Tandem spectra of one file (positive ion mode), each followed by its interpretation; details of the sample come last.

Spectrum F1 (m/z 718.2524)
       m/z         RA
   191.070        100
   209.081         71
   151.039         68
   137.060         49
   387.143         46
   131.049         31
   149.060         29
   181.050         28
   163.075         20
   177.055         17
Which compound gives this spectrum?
Formula candidates: C29H45NNaO18+, score 0.60. If right, neutral C29H45NO18, [M+Na]+. Collision energy 27.5.

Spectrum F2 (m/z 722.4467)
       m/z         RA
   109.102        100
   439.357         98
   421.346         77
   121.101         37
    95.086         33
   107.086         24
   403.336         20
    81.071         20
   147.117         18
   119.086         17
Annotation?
Tentative composition C39H64NO11+. Collision energy 27.5.

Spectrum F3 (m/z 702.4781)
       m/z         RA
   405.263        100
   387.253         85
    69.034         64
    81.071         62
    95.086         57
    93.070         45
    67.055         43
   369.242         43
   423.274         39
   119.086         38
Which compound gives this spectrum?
Low-mass fragments fit 95.086 C7H11+, 93.070 C7H9+, 81.071 C6H9+. Collision energy 27.5.

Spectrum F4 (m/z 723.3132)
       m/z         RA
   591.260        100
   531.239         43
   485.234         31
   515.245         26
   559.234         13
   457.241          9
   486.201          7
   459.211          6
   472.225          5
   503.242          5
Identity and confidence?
Formula candidates: C41H48NaO10+, score 0.12. Collision energy 27.5.

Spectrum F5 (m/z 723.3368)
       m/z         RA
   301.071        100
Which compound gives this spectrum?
Formula candidates: C40H51O12+, score 0.64. If right, neutral C40H50O12, [M+H]+. Collision energy 27.5.

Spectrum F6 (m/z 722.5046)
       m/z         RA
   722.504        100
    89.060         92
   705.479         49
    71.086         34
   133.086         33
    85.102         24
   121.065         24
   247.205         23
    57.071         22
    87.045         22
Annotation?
Neutral losses: NH3 to 705.479. [M+NH4]+ of C37H68O12; a weak lead is CCCCCCCCCc1ccc(OCCOCCOCCOCCOCCOCCOCCOCCOCCOCCOCCO)cc1 or something close to it. Class: Phenol ethers. Collision energy 27.5.
Ranked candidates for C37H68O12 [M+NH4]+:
  CCCCCCCCCc1ccc(OCCOCCOCCOCCOCCOCCOCCOCCOCCOCCOCCO)cc1: 0.37
  CCCCCCC(C)(C)c1ccc(OCCOCCOCCOCCOCCOCCOCCOCCOCCOCCOCCO)cc1: 0.11
  CCC(C)CCC(CC)c1ccc(OCCOCCOCCOCCOCCOCCOCCOCCOCCOCCOCCO)cc1: 0.06
  none of these: 0.46

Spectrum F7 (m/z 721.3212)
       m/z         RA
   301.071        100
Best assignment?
Tentative composition C40H49O12+. Collision energy 27.5.

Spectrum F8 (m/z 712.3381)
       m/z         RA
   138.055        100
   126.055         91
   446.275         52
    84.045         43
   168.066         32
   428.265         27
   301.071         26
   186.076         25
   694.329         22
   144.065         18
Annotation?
Neutral losses: H2O to 694.329. Tentative composition C31H54NO17+. Collision energy 27.5.

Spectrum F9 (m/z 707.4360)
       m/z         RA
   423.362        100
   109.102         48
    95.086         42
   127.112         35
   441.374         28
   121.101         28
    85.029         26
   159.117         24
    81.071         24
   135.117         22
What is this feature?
C39H63O11+; most likely C39H62O11 as [M+H]+. No structure assigned. Collision energy 27.5.

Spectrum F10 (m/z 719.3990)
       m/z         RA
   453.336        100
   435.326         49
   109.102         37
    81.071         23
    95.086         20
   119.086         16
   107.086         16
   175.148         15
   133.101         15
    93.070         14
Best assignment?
Tentative composition C39H59O12+. Collision energy 27.5.

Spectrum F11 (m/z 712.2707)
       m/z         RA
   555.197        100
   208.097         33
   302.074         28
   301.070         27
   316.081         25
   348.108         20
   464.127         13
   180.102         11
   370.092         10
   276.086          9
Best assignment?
Formula candidates: C35H42N3O13+, score 0.13. Collision energy 27.5.

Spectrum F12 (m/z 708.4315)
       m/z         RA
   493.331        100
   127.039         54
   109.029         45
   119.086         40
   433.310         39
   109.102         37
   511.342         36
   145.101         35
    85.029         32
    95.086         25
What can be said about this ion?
Tentative composition C38H62NO11+. Collision energy 27.5.

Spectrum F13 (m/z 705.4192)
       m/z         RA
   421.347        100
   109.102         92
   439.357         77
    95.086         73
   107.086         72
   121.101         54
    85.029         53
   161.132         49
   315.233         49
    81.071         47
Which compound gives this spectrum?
Tentative composition C39H61O11+. Collision energy 27.5.

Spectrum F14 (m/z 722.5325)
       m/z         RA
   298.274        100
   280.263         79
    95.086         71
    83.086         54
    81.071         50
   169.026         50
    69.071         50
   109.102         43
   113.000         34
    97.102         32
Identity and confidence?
Tentative composition C38H77NO9P+. Collision energy 27.5.

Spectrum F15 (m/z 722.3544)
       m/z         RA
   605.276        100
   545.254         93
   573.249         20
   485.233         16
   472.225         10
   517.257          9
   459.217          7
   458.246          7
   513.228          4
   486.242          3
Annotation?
Formula candidates: C40H52NO11+, score 0.31. Collision energy 27.5.

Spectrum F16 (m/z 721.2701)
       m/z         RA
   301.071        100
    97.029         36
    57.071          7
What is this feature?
Tentative composition C35H45O16+. Collision energy 27.5.
Ranked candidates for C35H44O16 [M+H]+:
  CC1COC(OCC2OC(OC3C(Oc4c(-c5ccc(O)cc5)oc5cc(O)cc(O)c5c4=O)OC(C)C(O)C3O)C(O)C(O)C2O)C(C)C1C: 0.20
  none of these: 0.80

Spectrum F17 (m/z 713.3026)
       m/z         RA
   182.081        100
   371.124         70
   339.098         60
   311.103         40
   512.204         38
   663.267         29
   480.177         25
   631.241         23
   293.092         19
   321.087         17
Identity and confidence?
Formula candidates: C35H45N4O12+, score 0.37. Collision energy 27.5.

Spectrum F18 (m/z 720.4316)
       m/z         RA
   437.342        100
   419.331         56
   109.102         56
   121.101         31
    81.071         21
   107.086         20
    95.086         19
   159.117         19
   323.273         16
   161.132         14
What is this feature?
Tentative composition C39H62NO11+. Collision energy 27.5.

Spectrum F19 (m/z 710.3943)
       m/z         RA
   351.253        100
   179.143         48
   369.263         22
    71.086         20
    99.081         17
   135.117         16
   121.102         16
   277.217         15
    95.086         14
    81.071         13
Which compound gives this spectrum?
Low-mass fragments fit 135.117 C10H15+, 121.102 C9H13+, 99.081 C6H11O+. Formula candidates: C33H60NO15+, score 0.24. Collision energy 27.5.

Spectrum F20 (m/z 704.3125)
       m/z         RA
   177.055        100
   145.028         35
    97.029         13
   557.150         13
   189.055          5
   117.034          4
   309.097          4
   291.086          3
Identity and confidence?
C32H50NO16+; most likely C32H46O16 as [M+NH4]+. No structure assigned. Collision energy 27.5.

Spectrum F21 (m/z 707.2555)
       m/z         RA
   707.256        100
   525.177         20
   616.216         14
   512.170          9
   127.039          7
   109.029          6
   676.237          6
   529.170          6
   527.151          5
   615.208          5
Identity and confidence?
Low-mass fragments fit 127.039 C6H7O3+, 109.029 C6H5O2+. Formula candidates: C35H39N4O12+, score 0.15. Collision energy 27.5.

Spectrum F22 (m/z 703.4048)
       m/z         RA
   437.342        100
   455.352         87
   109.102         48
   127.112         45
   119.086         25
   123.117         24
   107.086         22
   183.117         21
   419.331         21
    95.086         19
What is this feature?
Tentative composition C39H59O11+. Collision energy 27.5.

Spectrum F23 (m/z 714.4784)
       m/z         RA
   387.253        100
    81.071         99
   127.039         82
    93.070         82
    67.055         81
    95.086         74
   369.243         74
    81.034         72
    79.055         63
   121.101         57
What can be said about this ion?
Tentative composition C38H68NO11+. Collision energy 27.5.

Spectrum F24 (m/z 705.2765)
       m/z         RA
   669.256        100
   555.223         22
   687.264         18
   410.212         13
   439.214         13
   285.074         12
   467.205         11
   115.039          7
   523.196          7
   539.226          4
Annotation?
Neutral losses: 2 H2O to 669.256. Low-mass fragments fit 115.039 C5H7O3+. Collision energy 27.5.

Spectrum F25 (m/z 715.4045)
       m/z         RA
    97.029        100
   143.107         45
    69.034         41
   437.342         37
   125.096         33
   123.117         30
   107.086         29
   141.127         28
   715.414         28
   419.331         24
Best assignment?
Tentative composition C40H59O11+. Collision energy 27.5.

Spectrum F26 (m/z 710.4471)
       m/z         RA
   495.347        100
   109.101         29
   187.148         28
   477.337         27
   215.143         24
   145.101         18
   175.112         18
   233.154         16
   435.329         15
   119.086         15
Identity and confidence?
C38H64NO11+; most likely C38H60O11 as [M+NH4]+. No structure assigned. Collision energy 27.5.

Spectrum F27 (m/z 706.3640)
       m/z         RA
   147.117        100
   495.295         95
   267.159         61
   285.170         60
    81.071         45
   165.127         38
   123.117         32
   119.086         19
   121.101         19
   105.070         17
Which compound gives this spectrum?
Low-mass fragments fit 165.127 C11H17O+, 147.117 C11H15+, 123.117 C9H15+. Formula candidates: C33H56NO15+, score 0.68. If right, neutral C33H52O15, [M+NH4]+. Collision energy 27.5.

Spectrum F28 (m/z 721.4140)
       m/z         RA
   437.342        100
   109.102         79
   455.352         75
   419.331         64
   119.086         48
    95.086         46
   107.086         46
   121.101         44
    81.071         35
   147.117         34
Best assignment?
Tentative composition C39H61O12+. Collision energy 27.5.

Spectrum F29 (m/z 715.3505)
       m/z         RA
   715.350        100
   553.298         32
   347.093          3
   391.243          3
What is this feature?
Neutral losses: C6H10O5 to 553.298. C33H56NaO15+; most likely C33H56O15 as [M+Na]+. No structure assigned. Collision energy 27.5.

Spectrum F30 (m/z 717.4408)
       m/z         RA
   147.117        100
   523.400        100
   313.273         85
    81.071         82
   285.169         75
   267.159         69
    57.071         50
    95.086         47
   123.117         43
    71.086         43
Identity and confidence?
Low-mass fragments fit 147.117 C11H15+, 123.117 C9H15+, 95.086 C7H11+. Formula candidates: C37H65O13+, score 0.34. Collision energy 27.5.

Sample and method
Study organism: Astragalus membranaceus
Mass spectrometer: Q Exactive
Data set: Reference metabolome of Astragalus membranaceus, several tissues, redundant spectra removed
